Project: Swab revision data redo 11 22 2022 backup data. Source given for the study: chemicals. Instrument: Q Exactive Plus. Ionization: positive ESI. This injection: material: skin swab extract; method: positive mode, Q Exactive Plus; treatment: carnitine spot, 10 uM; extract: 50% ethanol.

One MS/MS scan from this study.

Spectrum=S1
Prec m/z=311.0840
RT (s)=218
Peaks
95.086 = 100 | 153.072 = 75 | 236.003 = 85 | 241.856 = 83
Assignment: Ion formula probably C12H15N4O4S+. This scan alone may not settle the call.
